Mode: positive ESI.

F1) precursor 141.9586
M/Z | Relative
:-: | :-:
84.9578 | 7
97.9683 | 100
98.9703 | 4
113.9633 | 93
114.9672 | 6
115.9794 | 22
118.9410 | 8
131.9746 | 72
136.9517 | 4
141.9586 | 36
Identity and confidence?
Likely inorganic or metal-containing ion. Retention 895 s.

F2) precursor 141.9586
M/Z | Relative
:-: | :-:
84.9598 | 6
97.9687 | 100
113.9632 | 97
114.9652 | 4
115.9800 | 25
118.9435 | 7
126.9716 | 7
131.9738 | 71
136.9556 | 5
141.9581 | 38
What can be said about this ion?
Likely inorganic or metal-containing ion. Retention 893 s.

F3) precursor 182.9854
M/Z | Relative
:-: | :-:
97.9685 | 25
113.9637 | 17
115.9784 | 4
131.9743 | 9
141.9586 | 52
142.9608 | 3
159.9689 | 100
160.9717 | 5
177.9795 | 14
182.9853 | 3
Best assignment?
Likely inorganic or metal-containing ion. Retention 892 s.

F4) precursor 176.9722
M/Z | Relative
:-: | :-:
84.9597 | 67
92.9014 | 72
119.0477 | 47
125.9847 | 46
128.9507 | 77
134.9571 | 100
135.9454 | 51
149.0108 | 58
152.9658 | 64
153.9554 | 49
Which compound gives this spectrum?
Not annotated. Retention 898 s.

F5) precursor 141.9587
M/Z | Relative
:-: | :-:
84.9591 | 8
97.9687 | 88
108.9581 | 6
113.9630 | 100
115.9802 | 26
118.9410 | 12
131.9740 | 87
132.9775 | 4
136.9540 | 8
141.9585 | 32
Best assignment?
Likely inorganic or metal-containing ion. Retention 891 s.

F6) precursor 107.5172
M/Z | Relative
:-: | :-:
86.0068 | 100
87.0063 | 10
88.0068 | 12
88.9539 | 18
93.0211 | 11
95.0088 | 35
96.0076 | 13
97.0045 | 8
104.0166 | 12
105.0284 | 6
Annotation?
No annotation. Retention 893 s.

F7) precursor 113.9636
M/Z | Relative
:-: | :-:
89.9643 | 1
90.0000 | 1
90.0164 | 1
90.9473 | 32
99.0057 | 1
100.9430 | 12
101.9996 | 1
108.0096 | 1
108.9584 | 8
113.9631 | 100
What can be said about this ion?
Likely inorganic or metal-containing ion. Retention 892 s.

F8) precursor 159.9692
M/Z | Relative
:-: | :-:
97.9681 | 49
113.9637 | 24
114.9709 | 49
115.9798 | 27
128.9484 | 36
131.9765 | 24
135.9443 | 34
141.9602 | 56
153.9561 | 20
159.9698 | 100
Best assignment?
Likely inorganic or metal-containing ion. Retention 893 s.

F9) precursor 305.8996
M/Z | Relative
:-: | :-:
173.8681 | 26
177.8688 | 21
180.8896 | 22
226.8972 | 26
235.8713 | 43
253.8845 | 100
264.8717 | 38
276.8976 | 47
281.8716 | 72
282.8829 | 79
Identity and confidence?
Likely inorganic or metal-containing ion. A better scan would help confirm this. Retention 896 s.

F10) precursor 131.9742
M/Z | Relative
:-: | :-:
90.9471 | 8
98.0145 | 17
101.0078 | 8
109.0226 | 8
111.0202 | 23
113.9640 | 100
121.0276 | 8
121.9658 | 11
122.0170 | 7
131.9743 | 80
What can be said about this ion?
Likely inorganic or metal-containing ion. Retention 892 s.

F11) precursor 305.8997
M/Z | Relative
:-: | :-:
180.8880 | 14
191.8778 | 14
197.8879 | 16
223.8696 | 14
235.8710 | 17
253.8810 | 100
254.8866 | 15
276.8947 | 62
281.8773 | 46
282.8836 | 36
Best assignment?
Likely inorganic or metal-containing ion. A better scan would help confirm this. Retention 897 s.

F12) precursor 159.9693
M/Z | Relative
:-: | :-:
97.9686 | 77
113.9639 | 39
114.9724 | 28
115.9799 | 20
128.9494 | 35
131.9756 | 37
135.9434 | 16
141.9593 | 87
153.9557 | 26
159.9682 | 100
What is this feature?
Likely inorganic or metal-containing ion. Retention 892 s.

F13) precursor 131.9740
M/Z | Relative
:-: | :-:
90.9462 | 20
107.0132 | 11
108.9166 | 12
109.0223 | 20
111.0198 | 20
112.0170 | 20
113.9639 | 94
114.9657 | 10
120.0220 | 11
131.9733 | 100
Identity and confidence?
Reads as iron adduct ion (FeC2H6NO2+). Retention 894 s.

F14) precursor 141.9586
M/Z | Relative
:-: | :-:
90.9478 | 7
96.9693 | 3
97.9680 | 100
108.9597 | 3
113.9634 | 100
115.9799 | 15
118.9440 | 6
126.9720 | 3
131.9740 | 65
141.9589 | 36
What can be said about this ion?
Likely inorganic or metal-containing ion. Retention 892 s.

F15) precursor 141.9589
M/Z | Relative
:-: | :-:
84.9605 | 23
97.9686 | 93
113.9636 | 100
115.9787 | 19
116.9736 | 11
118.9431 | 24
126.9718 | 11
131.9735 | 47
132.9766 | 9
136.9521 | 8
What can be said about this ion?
Likely inorganic or metal-containing ion. Retention 897 s.

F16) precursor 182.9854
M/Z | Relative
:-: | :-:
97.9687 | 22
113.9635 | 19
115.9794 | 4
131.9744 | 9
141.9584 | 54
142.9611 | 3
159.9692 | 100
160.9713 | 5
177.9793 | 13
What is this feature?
Likely inorganic or metal-containing ion. Retention 893 s.

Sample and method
Sample origin: Mus musculus
Instrument: maXis
Health: autism spectrum disorder model
Project: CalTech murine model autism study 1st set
